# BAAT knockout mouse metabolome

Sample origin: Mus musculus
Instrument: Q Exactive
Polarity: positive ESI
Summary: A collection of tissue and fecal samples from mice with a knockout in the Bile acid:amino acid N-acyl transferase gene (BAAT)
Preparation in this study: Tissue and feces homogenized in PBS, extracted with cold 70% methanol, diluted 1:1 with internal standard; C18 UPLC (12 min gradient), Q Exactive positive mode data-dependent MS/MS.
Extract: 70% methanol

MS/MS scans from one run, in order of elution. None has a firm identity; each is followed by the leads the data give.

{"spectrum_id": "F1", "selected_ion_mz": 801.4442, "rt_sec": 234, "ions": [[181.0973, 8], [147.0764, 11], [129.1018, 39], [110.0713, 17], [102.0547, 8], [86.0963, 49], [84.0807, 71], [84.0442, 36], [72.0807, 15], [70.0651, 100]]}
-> Low-mass fragments fit 147.0764 C5H11N2O3+, 110.0713 C5H8N3+, 102.0547 C4H8NO2+, 86.0963 C5H12N+, 84.0807 C5H10N+, 84.0442 C4H6NO+, 72.0807 C4H10N+, 70.0651 C4H8N+. Often a marker: 110.0713 (histidine immonium), 86.0963 (leucine or isoleucine immonium), 84.0807 (lysine or pipecolate immonium); isomers are possible.

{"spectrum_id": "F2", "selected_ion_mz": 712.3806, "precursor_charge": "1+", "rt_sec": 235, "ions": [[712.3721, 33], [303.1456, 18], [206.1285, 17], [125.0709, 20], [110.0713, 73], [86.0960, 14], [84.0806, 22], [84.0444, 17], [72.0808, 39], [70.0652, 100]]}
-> Low-mass fragments fit 125.0709 C6H9N2O+, 110.0713 C5H8N3+, 86.0960 C5H12N+, 84.0806 C5H10N+, 84.0444 C4H6NO+, 72.0808 C4H10N+, 70.0652 C4H8N+. Often a marker: 110.0713 (histidine immonium), 84.0806 (lysine or pipecolate immonium), 84.0444 (glutamate or glutamine fragment); isomers are possible.

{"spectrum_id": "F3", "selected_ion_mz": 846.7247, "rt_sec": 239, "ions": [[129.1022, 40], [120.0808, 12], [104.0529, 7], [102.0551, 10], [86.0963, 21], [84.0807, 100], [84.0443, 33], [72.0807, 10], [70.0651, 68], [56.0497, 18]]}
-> Low-mass fragments fit 102.0551 C4H8NO2+, 86.0963 C5H12N+, 84.0807 C5H10N+, 84.0443 C4H6NO+, 72.0807 C4H10N+, 70.0651 C4H8N+, 56.0497 C3H6N+. Often a marker: 86.0963 (leucine or isoleucine immonium), 84.0807 (lysine or pipecolate immonium), 84.0443 (glutamate or glutamine fragment); isomers are possible.

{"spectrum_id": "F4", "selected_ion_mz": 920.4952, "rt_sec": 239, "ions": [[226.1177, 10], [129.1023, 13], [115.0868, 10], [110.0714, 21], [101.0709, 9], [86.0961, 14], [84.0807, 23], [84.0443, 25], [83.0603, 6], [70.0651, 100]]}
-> Low-mass fragments fit 115.0868 C5H11N2O+, 110.0714 C5H8N3+, 101.0709 C4H9N2O+, 86.0961 C5H12N+, 84.0807 C5H10N+, 84.0443 C4H6NO+, 83.0603 C4H7N2+, 70.0651 C4H8N+. Often a marker: 110.0714 (histidine immonium), 84.0807 (lysine or pipecolate immonium), 84.0443 (glutamate or glutamine fragment); isomers are possible.

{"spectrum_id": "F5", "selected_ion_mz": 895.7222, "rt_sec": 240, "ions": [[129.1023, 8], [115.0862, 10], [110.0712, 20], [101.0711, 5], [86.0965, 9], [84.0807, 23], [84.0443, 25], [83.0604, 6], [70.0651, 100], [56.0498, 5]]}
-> Low-mass fragments fit 115.0862 C5H11N2O+, 110.0712 C5H8N3+, 86.0965 C5H12N+, 84.0807 C5H10N+, 84.0443 C4H6NO+, 83.0604 C4H7N2+, 70.0651 C4H8N+, 56.0498 C3H6N+. Often a marker: 110.0712 (histidine immonium), 84.0807 (lysine or pipecolate immonium), 84.0443 (glutamate or glutamine fragment); isomers are possible.

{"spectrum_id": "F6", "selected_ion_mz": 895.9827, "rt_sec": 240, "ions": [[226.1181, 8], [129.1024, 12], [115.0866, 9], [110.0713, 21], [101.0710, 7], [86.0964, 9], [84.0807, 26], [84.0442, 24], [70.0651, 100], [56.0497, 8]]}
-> Low-mass fragments fit 115.0866 C5H11N2O+, 110.0713 C5H8N3+, 101.0710 C4H9N2O+, 86.0964 C5H12N+, 84.0807 C5H10N+, 84.0442 C4H6NO+, 70.0651 C4H8N+, 56.0497 C3H6N+. Often a marker: 110.0713 (histidine immonium), 84.0807 (lysine or pipecolate immonium), 84.0442 (glutamate or glutamine fragment); isomers are possible.

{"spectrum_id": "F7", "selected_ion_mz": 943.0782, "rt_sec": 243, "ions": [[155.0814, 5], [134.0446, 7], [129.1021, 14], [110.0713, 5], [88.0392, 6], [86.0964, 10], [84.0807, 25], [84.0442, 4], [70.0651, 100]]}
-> Low-mass fragments fit 110.0713 C5H8N3+, 88.0392 C3H6NO2+, 86.0964 C5H12N+, 84.0807 C5H10N+, 70.0651 C4H8N+. Often a marker: 84.0807 (lysine or pipecolate immonium), 70.0651 (proline immonium); isomers are possible.

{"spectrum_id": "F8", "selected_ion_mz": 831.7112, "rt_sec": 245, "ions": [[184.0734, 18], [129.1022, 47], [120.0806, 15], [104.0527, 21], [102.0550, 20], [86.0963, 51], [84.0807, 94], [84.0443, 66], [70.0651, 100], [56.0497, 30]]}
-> Low-mass fragments fit 102.0550 C4H8NO2+, 86.0963 C5H12N+, 84.0807 C5H10N+, 84.0443 C4H6NO+, 70.0651 C4H8N+, 56.0497 C3H6N+. Often a marker: 84.0807 (lysine or pipecolate immonium), 84.0443 (glutamate or glutamine fragment), 70.0651 (proline immonium); isomers are possible.

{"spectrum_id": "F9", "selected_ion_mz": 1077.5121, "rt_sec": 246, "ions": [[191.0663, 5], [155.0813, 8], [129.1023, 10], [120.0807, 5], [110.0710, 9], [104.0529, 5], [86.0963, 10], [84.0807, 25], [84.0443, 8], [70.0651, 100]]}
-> Low-mass fragments fit 155.0813 C7H11N2O2+, 110.0710 C5H8N3+, 86.0963 C5H12N+, 84.0807 C5H10N+, 84.0443 C4H6NO+, 70.0651 C4H8N+. Often a marker: 84.0807 (lysine or pipecolate immonium), 70.0651 (proline immonium); isomers are possible.

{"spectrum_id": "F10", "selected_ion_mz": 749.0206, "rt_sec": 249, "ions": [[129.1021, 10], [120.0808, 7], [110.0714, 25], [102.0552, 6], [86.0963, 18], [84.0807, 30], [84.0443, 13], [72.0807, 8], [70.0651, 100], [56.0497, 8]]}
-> Low-mass fragments fit 110.0714 C5H8N3+, 102.0552 C4H8NO2+, 86.0963 C5H12N+, 84.0807 C5H10N+, 84.0443 C4H6NO+, 72.0807 C4H10N+, 70.0651 C4H8N+, 56.0497 C3H6N+. Often a marker: 110.0714 (histidine immonium), 86.0963 (leucine or isoleucine immonium), 84.0807 (lysine or pipecolate immonium); isomers are possible.

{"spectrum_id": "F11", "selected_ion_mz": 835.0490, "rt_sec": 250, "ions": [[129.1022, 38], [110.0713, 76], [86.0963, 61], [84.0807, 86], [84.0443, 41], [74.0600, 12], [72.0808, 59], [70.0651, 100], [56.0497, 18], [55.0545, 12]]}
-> Low-mass fragments fit 110.0713 C5H8N3+, 86.0963 C5H12N+, 84.0807 C5H10N+, 84.0443 C4H6NO+, 74.0600 C3H8NO+, 72.0808 C4H10N+, 70.0651 C4H8N+, 56.0497 C3H6N+, 55.0545 C4H7+. Often a marker: 110.0713 (histidine immonium), 86.0963 (leucine or isoleucine immonium), 84.0807 (lysine or pipecolate immonium); isomers are possible.

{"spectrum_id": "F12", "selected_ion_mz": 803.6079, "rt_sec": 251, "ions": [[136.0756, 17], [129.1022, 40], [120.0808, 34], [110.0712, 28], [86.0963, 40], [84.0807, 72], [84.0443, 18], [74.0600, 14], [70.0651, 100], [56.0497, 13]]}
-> Low-mass fragments fit 136.0756 C8H10NO+, 110.0712 C5H8N3+, 86.0963 C5H12N+, 84.0807 C5H10N+, 84.0443 C4H6NO+, 74.0600 C3H8NO+, 70.0651 C4H8N+, 56.0497 C3H6N+. Often a marker: 136.0756 (tyrosine immonium), 110.0712 (histidine immonium), 86.0963 (leucine or isoleucine immonium); isomers are possible.

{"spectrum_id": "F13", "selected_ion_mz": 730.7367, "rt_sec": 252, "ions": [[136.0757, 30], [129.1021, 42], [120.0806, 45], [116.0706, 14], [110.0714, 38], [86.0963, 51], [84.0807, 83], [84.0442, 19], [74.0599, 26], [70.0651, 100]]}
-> Low-mass fragments fit 136.0757 C8H10NO+, 116.0706 C5H10NO2+, 110.0714 C5H8N3+, 86.0963 C5H12N+, 84.0807 C5H10N+, 84.0442 C4H6NO+, 74.0599 C3H8NO+, 70.0651 C4H8N+. Often a marker: 136.0757 (tyrosine immonium), 110.0714 (histidine immonium), 86.0963 (leucine or isoleucine immonium); isomers are possible.

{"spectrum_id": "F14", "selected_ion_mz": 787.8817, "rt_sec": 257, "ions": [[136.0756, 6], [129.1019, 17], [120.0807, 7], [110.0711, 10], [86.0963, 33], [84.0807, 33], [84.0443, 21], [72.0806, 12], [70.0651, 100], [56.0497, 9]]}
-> Low-mass fragments fit 136.0756 C8H10NO+, 110.0711 C5H8N3+, 86.0963 C5H12N+, 84.0807 C5H10N+, 84.0443 C4H6NO+, 72.0806 C4H10N+, 70.0651 C4H8N+, 56.0497 C3H6N+. Often a marker: 84.0807 (lysine or pipecolate immonium), 84.0443 (glutamate or glutamine fragment), 70.0651 (proline immonium); isomers are possible.

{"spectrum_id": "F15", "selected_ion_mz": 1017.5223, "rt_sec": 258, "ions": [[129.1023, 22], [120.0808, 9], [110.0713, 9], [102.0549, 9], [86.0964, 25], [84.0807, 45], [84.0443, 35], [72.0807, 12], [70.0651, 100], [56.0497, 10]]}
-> Low-mass fragments fit 110.0713 C5H8N3+, 102.0549 C4H8NO2+, 86.0964 C5H12N+, 84.0807 C5H10N+, 84.0443 C4H6NO+, 72.0807 C4H10N+, 70.0651 C4H8N+, 56.0497 C3H6N+. Often a marker: 86.0964 (leucine or isoleucine immonium), 84.0807 (lysine or pipecolate immonium), 84.0443 (glutamate or glutamine fragment); isomers are possible.

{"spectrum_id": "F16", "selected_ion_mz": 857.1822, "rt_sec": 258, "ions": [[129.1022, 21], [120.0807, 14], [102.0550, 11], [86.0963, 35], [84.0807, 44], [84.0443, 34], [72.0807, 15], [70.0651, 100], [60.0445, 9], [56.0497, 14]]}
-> Low-mass fragments fit 102.0550 C4H8NO2+, 86.0963 C5H12N+, 84.0807 C5H10N+, 84.0443 C4H6NO+, 72.0807 C4H10N+, 70.0651 C4H8N+, 60.0445 C2H6NO+, 56.0497 C3H6N+. Often a marker: 86.0963 (leucine or isoleucine immonium), 84.0807 (lysine or pipecolate immonium), 84.0443 (glutamate or glutamine fragment); isomers are possible.

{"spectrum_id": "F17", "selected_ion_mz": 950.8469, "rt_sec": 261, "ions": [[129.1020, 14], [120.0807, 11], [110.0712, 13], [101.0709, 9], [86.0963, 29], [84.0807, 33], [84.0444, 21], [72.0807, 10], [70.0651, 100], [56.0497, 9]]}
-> Low-mass fragments fit 110.0712 C5H8N3+, 101.0709 C4H9N2O+, 86.0963 C5H12N+, 84.0807 C5H10N+, 84.0444 C4H6NO+, 72.0807 C4H10N+, 70.0651 C4H8N+, 56.0497 C3H6N+. Often a marker: 86.0963 (leucine or isoleucine immonium), 84.0807 (lysine or pipecolate immonium), 84.0444 (glutamate or glutamine fragment); isomers are possible.

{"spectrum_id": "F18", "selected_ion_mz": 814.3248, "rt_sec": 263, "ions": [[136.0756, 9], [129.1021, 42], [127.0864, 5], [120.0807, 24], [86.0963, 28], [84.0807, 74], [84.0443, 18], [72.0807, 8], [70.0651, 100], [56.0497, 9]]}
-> Low-mass fragments fit 136.0756 C8H10NO+, 127.0864 C6H11N2O+, 86.0963 C5H12N+, 84.0807 C5H10N+, 84.0443 C4H6NO+, 72.0807 C4H10N+, 70.0651 C4H8N+, 56.0497 C3H6N+. Often a marker: 86.0963 (leucine or isoleucine immonium), 84.0807 (lysine or pipecolate immonium), 84.0443 (glutamate or glutamine fragment); isomers are possible.

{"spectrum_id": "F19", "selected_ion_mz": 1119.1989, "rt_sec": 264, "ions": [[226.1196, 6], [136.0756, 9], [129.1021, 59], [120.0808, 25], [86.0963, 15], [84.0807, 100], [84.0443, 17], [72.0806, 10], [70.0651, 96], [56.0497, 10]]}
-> Low-mass fragments fit 136.0756 C8H10NO+, 86.0963 C5H12N+, 84.0807 C5H10N+, 84.0443 C4H6NO+, 72.0806 C4H10N+, 70.0651 C4H8N+, 56.0497 C3H6N+. Often a marker: 86.0963 (leucine or isoleucine immonium), 84.0807 (lysine or pipecolate immonium), 84.0443 (glutamate or glutamine fragment); isomers are possible.

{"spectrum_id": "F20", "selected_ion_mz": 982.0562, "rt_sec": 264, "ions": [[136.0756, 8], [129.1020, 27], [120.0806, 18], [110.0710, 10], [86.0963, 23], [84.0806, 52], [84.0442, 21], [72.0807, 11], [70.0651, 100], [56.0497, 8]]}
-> Low-mass fragments fit 136.0756 C8H10NO+, 110.0710 C5H8N3+, 86.0963 C5H12N+, 84.0806 C5H10N+, 84.0442 C4H6NO+, 72.0807 C4H10N+, 70.0651 C4H8N+, 56.0497 C3H6N+. Often a marker: 86.0963 (leucine or isoleucine immonium), 84.0806 (lysine or pipecolate immonium), 84.0442 (glutamate or glutamine fragment); isomers are possible.

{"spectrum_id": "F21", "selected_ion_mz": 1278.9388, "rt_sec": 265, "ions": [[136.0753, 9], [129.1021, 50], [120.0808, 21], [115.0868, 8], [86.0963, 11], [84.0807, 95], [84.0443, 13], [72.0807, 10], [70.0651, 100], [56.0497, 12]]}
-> Low-mass fragments fit 136.0753 C8H10NO+, 115.0868 C5H11N2O+, 86.0963 C5H12N+, 84.0807 C5H10N+, 84.0443 C4H6NO+, 72.0807 C4H10N+, 70.0651 C4H8N+, 56.0497 C3H6N+. Often a marker: 84.0807 (lysine or pipecolate immonium), 70.0651 (proline immonium); isomers are possible.

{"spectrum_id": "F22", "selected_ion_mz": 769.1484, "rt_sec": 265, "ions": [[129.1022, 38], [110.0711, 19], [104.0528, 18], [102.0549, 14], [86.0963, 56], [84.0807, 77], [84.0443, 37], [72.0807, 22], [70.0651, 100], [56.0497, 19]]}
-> Low-mass fragments fit 110.0711 C5H8N3+, 102.0549 C4H8NO2+, 86.0963 C5H12N+, 84.0807 C5H10N+, 84.0443 C4H6NO+, 72.0807 C4H10N+, 70.0651 C4H8N+, 56.0497 C3H6N+. Often a marker: 110.0711 (histidine immonium), 86.0963 (leucine or isoleucine immonium), 84.0807 (lysine or pipecolate immonium); isomers are possible.

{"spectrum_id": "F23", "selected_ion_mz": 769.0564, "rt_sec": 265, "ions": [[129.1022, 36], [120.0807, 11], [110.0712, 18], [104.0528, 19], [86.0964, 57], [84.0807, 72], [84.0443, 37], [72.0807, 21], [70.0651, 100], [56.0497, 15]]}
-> Low-mass fragments fit 110.0712 C5H8N3+, 86.0964 C5H12N+, 84.0807 C5H10N+, 84.0443 C4H6NO+, 72.0807 C4H10N+, 70.0651 C4H8N+, 56.0497 C3H6N+. Often a marker: 110.0712 (histidine immonium), 84.0807 (lysine or pipecolate immonium), 84.0443 (glutamate or glutamine fragment); isomers are possible.

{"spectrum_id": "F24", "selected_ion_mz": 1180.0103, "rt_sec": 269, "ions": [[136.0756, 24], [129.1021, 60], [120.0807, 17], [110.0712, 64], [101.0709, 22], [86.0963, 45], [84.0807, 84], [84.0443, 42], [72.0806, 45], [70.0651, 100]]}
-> Low-mass fragments fit 136.0756 C8H10NO+, 110.0712 C5H8N3+, 101.0709 C4H9N2O+, 86.0963 C5H12N+, 84.0807 C5H10N+, 84.0443 C4H6NO+, 72.0806 C4H10N+, 70.0651 C4H8N+. Often a marker: 136.0756 (tyrosine immonium), 110.0712 (histidine immonium), 86.0963 (leucine or isoleucine immonium); isomers are possible.

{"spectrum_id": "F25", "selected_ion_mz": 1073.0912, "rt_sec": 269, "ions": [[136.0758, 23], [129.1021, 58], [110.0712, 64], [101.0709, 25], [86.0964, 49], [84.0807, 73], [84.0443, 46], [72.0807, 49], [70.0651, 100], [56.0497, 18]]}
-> Low-mass fragments fit 136.0758 C8H10NO+, 110.0712 C5H8N3+, 101.0709 C4H9N2O+, 86.0964 C5H12N+, 84.0807 C5H10N+, 84.0443 C4H6NO+, 72.0807 C4H10N+, 70.0651 C4H8N+, 56.0497 C3H6N+. Often a marker: 136.0758 (tyrosine immonium), 110.0712 (histidine immonium), 86.0964 (leucine or isoleucine immonium); isomers are possible.

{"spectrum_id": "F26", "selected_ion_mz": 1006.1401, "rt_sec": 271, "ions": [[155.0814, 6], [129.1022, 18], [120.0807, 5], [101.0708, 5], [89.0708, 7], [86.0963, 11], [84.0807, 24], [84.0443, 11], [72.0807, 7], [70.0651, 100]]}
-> Low-mass fragments fit 155.0814 C7H11N2O2+, 89.0708 C3H9N2O+, 86.0963 C5H12N+, 84.0807 C5H10N+, 84.0443 C4H6NO+, 72.0807 C4H10N+, 70.0651 C4H8N+. Often a marker: 84.0807 (lysine or pipecolate immonium), 70.0651 (proline immonium); isomers are possible.

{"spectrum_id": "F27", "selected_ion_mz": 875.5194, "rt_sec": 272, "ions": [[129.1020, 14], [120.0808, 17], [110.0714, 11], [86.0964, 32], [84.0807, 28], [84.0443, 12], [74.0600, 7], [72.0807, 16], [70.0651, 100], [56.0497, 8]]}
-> Low-mass fragments fit 110.0714 C5H8N3+, 86.0964 C5H12N+, 84.0807 C5H10N+, 84.0443 C4H6NO+, 74.0600 C3H8NO+, 72.0807 C4H10N+, 70.0651 C4H8N+, 56.0497 C3H6N+. Often a marker: 86.0964 (leucine or isoleucine immonium), 84.0807 (lysine or pipecolate immonium), 70.0651 (proline immonium); isomers are possible.

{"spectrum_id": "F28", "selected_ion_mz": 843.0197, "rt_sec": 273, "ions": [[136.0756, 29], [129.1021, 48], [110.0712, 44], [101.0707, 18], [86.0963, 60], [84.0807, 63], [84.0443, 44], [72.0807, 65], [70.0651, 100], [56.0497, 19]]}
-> Low-mass fragments fit 136.0756 C8H10NO+, 110.0712 C5H8N3+, 101.0707 C4H9N2O+, 86.0963 C5H12N+, 84.0807 C5H10N+, 84.0443 C4H6NO+, 72.0807 C4H10N+, 70.0651 C4H8N+, 56.0497 C3H6N+. Often a marker: 136.0756 (tyrosine immonium), 110.0712 (histidine immonium), 86.0963 (leucine or isoleucine immonium); isomers are possible.

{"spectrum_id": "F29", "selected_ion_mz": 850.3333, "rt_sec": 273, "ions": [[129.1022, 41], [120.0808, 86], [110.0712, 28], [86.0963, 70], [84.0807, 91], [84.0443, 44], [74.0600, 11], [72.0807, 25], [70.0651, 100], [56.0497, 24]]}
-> Low-mass fragments fit 110.0712 C5H8N3+, 86.0963 C5H12N+, 84.0807 C5H10N+, 84.0443 C4H6NO+, 74.0600 C3H8NO+, 72.0807 C4H10N+, 70.0651 C4H8N+, 56.0497 C3H6N+. Often a marker: 110.0712 (histidine immonium), 86.0963 (leucine or isoleucine immonium), 84.0807 (lysine or pipecolate immonium); isomers are possible.

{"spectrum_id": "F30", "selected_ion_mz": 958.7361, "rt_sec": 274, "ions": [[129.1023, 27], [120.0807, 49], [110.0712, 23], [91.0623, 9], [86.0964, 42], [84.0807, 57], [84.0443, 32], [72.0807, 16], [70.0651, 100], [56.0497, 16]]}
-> Low-mass fragments fit 110.0712 C5H8N3+, 86.0964 C5H12N+, 84.0807 C5H10N+, 84.0443 C4H6NO+, 72.0807 C4H10N+, 70.0651 C4H8N+, 56.0497 C3H6N+. Often a marker: 110.0712 (histidine immonium), 86.0964 (leucine or isoleucine immonium), 84.0807 (lysine or pipecolate immonium); isomers are possible.
